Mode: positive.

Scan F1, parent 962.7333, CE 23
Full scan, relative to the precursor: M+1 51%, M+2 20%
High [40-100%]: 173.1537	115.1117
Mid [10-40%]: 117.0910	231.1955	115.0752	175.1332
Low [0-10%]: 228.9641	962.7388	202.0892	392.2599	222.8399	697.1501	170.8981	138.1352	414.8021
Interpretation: Best ion formula, uncertain: C49H104NO16+. Confidence 0.50. RT = 305 s.
Structure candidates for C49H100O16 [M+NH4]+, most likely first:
  13% CCCCOCC(C)OCC(C)OCC(C)OCC(C)OCC(C)OCC(C)OCC(C)OCC(C)OCC(C)OCC(C)OCC(C)OCC(C)OCC(C)OCC(C)OCC(C)O (in silico)
  87% none of these
Annotated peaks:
  962.7388 = C49H104NO16+ precursor
  231.1955 = C13H27O3+
  175.1332 = C9H19O3+
  173.1537 = C10H21O2+
  117.0910 = C6H13O2+
  115.1117 = C7H15O+
  115.0752 = C6H11O2+

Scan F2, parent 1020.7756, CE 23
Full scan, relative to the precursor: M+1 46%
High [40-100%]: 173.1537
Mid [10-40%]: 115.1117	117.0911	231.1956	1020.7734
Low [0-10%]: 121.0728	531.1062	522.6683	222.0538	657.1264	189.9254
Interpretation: Not annotated. RT = 311 s

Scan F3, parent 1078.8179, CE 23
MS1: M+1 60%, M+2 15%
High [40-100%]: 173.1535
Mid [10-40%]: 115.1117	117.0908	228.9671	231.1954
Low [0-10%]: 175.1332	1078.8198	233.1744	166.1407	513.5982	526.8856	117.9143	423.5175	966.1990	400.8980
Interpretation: Not annotated. RT = 315 s

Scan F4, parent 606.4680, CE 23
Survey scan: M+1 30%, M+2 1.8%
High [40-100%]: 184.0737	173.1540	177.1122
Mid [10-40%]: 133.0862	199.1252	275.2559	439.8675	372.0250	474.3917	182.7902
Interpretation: Reads as multiply charged ion. Another ion of the same compound would help confirm this. Confidence 0.90. RT = 322 s

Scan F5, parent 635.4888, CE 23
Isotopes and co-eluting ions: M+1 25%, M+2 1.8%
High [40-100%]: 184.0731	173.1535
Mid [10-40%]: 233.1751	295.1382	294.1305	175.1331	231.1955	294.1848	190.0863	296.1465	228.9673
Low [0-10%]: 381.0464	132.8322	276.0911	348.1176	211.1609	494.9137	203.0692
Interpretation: Reads as multiply charged ion. Another ion of the same compound would help confirm this. Confidence 0.90. RT = 326 s

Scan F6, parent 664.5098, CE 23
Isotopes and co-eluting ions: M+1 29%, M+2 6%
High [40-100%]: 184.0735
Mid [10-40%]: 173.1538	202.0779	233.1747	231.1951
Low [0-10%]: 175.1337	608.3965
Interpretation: Reads as multiply charged ion. Another ion of the same compound would help confirm this. Confidence 0.90. RT = 329 s

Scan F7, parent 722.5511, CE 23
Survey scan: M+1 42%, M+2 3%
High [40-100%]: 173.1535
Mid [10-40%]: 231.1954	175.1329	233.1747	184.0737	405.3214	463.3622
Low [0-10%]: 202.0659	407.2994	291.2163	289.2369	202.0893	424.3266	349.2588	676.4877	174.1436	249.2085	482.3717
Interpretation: Reads as multiply charged ion. Another ion of the same compound would help confirm this. Confidence 0.90. RT = 335 s

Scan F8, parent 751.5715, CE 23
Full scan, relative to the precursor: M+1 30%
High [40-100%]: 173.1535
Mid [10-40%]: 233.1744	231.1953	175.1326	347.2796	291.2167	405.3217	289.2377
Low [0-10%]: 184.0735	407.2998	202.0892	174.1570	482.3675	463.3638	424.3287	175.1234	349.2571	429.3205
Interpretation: Reads as multiply charged ion. Another ion of the same compound would help confirm this. Confidence 0.90. RT = 339 s

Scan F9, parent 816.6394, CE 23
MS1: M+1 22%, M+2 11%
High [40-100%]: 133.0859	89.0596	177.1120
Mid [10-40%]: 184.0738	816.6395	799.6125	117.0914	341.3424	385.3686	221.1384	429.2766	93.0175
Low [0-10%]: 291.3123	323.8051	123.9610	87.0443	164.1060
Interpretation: Losses from the precursor: NH3 to 799.6125. RT = 340 s

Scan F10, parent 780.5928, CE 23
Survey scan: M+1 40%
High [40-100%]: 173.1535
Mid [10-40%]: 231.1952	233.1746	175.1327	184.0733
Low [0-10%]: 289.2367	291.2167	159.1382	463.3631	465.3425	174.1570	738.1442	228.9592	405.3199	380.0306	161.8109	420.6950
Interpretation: No confident match or formula. RT = 341 s

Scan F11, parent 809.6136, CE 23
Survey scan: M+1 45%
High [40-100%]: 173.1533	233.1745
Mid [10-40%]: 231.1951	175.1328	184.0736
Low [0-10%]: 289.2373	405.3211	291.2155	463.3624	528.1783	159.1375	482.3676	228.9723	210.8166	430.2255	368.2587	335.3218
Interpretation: Unassigned. RT = 344 s

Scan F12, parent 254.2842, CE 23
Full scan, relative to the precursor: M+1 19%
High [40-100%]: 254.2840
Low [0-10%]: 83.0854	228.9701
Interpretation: Best ion formula, uncertain: C17H36N+. A better scan would help confirm this. Confidence 0.69. RT = 358 s.
Annotated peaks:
  254.2840 = C17H36N+ precursor
  83.0854 = C6H11+

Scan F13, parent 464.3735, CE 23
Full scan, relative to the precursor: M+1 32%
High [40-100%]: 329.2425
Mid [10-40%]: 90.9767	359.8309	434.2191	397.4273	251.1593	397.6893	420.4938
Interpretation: Best ion formula, uncertain: C28H50NO4+. A better scan would help confirm this. Much of the strong signal is not assigned to this ion. RT = 362 s

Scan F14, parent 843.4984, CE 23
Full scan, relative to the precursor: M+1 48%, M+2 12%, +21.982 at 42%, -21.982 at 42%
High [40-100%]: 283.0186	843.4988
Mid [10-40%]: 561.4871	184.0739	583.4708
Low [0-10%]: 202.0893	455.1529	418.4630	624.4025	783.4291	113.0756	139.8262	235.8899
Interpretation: Likely formula C42H77O13P ([M+Na]+, ion C42H77NaO13P+). Class: Glycerophospholipids. Confidence 0.90. RT = 369 s.
Annotated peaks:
  843.4988 = C42H77NaO13P+ precursor
  561.4871 = C36H65O4+
  283.0186 = C6H13NaO9P+
  184.0739 = C9H12O4+•

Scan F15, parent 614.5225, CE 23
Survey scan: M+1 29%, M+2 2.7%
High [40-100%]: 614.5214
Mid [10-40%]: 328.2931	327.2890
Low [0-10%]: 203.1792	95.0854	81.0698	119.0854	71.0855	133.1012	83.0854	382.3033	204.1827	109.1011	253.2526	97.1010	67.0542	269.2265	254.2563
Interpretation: Best ion formula, uncertain: C40H69O4+. The selected precursor is its M+1 isotope peak. Confidence 0.76. RT = 391 s

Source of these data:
Sample origin: Homo sapiens
Instrument: Thermo Orbitrap Exploris 240
Material: cultured fibroblast cells
Treatment: HCMV infection (TB40/E-GFP)
Time: 72 hours post infection
Strain: HFF-hTERT fibroblasts
Run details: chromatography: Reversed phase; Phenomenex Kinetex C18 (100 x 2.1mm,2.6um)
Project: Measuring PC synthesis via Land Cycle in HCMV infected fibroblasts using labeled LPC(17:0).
